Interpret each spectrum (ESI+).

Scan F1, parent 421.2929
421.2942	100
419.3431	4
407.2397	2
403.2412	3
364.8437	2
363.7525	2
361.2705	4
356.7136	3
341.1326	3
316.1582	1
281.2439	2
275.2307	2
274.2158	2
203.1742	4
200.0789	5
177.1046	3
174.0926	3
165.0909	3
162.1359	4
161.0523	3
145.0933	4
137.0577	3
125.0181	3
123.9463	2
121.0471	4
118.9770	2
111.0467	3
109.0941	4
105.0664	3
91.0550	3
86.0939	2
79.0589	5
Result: Tentative composition C25H41O5+. This ion alone may not settle the call. tR 417 s.

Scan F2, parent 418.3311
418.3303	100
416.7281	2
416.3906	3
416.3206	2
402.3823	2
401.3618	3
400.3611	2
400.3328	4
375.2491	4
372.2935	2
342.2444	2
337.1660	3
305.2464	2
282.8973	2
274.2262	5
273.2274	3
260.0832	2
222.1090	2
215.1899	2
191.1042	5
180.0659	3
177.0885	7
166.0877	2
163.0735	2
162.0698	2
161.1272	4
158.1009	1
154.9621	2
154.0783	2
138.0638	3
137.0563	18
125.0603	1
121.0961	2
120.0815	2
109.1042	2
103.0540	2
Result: Ion C24H45NNaO3+, likely [M+Na]+ of C24H45NO3; structure open. Class: Carboxylic acids and derivatives. This ion alone may not settle the call. tR 420 s.
Peaks: 103.0540 = C8H7+ | 125.0603 = C7H9O2+ | 137.0563 = C6H10NaO2+ | 163.0735 = C10H11O2+ | 177.0885 = C9H14NaO2+ | 191.1042 = C10H16NaO2+ | 222.1090 = C10H17NNaO3+ | 305.2464 = C20H33O2+ | 418.3303 = precursor

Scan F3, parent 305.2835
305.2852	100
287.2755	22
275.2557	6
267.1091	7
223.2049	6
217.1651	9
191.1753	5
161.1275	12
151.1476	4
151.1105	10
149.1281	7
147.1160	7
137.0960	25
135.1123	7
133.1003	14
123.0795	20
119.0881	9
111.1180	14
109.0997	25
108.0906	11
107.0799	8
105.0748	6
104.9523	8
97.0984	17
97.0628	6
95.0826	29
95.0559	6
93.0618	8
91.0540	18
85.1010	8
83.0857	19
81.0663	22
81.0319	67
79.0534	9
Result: Fragments with one fitting formula: 151.1476 C11H19+, 147.1160 C11H15+, 137.0960 C9H13O+, 133.1003 C10H13+, 91.0540 C7H7+, 85.1010 C6H13+, 83.0857 C6H11+, 79.0534 C6H7+. tR 427 s.

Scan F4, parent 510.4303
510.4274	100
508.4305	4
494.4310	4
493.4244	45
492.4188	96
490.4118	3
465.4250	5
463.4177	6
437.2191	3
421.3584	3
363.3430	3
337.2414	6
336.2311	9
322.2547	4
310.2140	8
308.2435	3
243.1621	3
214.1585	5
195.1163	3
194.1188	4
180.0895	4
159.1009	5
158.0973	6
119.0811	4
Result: Tentative composition C34H56NO2+. tR 428 s.
Peaks: 214.1585 = C15H20N+ | 310.2140 = C21H28NO+ | 492.4188 = C34H54NO+ | 510.4274 = precursor

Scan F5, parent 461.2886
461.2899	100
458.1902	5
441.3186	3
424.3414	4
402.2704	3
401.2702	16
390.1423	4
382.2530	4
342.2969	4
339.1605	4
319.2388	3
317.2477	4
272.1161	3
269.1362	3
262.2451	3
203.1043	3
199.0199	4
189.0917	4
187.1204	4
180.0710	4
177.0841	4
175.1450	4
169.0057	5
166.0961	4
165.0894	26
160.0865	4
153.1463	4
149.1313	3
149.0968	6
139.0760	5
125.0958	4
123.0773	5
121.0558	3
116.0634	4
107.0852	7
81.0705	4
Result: Tentative composition C27H41O6+. tR 430 s.

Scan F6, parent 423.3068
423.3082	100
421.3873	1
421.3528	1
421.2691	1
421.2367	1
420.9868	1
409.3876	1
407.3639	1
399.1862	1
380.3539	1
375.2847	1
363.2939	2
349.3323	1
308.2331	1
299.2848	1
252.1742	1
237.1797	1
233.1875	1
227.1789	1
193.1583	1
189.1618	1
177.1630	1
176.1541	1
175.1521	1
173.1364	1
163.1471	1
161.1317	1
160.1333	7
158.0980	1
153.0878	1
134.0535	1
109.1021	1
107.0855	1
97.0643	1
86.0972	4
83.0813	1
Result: Fragments with one fitting formula: 163.1471 C12H19+, 161.1317 C12H17+, 160.1333 C8H18NO2+, 107.0855 C8H11+, 86.0972 C5H12N+. tR 445 s.

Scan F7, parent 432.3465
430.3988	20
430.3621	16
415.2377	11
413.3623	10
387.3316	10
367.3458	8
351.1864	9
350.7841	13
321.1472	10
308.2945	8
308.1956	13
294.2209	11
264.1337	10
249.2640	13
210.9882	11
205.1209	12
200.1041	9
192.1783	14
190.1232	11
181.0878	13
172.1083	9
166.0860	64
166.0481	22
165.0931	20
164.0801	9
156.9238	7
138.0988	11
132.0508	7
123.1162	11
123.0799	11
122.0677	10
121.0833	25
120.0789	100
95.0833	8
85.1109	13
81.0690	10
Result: Ion formula C27H46NO3+; adduct and structure open. tR 447 s.

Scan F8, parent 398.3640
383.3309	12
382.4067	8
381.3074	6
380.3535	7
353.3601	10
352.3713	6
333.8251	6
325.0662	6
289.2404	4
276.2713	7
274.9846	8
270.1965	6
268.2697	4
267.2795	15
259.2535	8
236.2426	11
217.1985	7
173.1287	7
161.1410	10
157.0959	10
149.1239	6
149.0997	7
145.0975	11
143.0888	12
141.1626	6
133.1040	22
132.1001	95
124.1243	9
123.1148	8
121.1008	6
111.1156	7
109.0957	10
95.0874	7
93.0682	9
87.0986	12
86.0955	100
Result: Ion C24H48NO3+, likely [M+H]+ of C24H47NO3; structure open. Some main peaks are unassigned, so the spectrum may be mixed. tR 450 s.

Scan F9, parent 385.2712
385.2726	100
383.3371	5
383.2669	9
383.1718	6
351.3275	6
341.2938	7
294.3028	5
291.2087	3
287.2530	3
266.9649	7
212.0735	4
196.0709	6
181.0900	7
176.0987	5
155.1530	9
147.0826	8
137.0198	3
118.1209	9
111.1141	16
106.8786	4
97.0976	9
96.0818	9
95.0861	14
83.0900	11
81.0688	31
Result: Tentative composition C23H38NaO3+. This ion alone may not settle the call. tR 456 s.

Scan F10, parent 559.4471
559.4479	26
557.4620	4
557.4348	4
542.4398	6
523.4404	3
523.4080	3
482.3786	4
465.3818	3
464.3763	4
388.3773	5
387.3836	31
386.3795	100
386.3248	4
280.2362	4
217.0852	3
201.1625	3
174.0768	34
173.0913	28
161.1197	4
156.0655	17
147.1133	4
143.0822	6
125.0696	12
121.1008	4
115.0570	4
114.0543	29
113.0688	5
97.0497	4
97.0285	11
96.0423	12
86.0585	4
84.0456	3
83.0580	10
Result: Fragments with one fitting formula: 156.0655 C7H10NO3+, 114.0543 C5H8NO2+, 97.0285 C5H5O2+. tR 457 s.

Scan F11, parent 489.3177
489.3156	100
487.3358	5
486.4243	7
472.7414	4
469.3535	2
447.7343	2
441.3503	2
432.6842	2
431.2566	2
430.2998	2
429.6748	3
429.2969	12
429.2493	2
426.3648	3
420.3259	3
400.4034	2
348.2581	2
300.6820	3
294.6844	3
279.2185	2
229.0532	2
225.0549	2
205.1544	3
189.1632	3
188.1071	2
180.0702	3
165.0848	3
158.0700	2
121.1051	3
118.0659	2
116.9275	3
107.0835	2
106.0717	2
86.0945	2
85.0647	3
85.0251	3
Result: Losses from the precursor: C2H4O2 to 429.2969. Fragments with one fitting formula: 158.0700 C9H8N3+. tR 459 s.

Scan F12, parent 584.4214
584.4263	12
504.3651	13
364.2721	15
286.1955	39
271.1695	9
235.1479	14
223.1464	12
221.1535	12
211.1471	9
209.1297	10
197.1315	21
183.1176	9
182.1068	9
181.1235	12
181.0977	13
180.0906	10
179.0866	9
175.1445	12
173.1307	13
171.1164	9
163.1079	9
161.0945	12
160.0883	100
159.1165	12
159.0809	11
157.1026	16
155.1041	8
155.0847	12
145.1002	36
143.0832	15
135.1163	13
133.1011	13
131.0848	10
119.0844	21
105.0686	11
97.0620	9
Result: Fragments with one fitting formula: 171.1164 C13H15+, 159.1165 C12H15+, 155.0847 C12H11+, 145.1002 C11H13+, 135.1163 C10H15+, 133.1011 C10H13+, 131.0848 C10H11+, 119.0844 C9H11+. tR 463 s.

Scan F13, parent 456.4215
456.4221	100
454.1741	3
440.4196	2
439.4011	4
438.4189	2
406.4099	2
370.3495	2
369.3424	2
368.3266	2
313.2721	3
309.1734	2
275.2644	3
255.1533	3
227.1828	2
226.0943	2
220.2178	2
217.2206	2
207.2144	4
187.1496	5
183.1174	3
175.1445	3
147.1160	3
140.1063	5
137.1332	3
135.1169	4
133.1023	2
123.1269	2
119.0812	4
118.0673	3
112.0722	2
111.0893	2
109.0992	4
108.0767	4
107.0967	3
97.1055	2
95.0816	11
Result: Fragments with one fitting formula: 147.1160 C11H15+, 135.1169 C10H15+. tR 463 s.

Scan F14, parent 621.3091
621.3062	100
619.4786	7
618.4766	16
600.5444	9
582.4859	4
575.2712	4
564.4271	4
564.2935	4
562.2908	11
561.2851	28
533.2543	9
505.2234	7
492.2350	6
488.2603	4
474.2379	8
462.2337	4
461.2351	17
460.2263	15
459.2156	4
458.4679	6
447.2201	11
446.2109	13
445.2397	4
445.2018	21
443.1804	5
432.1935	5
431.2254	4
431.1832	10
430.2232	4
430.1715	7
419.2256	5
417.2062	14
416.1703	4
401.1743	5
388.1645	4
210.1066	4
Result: Tentative composition C37H41N4O5+. A better scan would help confirm this. tR 467 s.
Peaks: 210.1066 = C6H16N3O5+ | 388.1645 = C23H22N3O3+ | 416.1703 = C25H24N2O4+• | 419.2256 = C21H31N4O5+ | 430.1715 = C25H24N3O4+ | 431.2254 = C22H31N4O5+ | 432.1935 = C30H26NO2+ | 446.2109 = C31H28NO2+ | 447.2201 = C31H29NO2+• | 460.2263 = C32H30NO2+ | 461.2351 = C32H31NO2+• | 533.2543 = C33H33N4O3+ | 561.2851 = C35H37N4O3+ | 564.2935 = C36H40N2O4+• | 575.2712 = C36H37N3O4+• | 621.3062 = precursor
Candidates for C37H40N4O5 [M+H]+, with the chance of each: 24% C=Cc1c(C)c2cc3nc(c4c5[nH]c(cc6nc(cc1[nH]2)C(C)=C6CC)c(C)c5C(=C)C4(O)C(=O)OC)C(CCC(=O)OCC)C3 | 76% none of these

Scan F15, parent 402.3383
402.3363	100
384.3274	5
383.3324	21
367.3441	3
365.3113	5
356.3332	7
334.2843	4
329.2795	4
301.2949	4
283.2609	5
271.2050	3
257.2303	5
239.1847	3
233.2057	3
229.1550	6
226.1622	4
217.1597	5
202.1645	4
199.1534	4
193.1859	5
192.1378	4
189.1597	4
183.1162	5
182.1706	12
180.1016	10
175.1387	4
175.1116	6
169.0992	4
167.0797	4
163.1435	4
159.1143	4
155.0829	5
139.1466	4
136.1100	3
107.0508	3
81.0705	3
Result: Tentative composition C26H44NO2+. A better scan would help confirm this. tR 470 s.

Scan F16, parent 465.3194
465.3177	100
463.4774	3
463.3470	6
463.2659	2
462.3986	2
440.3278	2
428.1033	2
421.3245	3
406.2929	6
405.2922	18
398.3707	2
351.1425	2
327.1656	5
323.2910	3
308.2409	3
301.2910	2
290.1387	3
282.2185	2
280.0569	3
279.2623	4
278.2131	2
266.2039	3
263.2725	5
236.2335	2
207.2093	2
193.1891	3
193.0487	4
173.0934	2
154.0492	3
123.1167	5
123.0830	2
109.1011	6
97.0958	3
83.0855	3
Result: Fragments with one fitting formula: 123.1167 C9H15+, 109.1011 C8H13+, 83.0855 C6H11+. tR 478 s.

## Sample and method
Source: Homo sapiens
Mass spectrometer: maXis
Study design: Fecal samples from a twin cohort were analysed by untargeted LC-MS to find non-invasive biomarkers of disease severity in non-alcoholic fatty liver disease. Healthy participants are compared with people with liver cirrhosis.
Clinical group: healthy
Material: feces
Extract: methanol-water (1:1)
Method: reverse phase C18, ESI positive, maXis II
Study: twin study
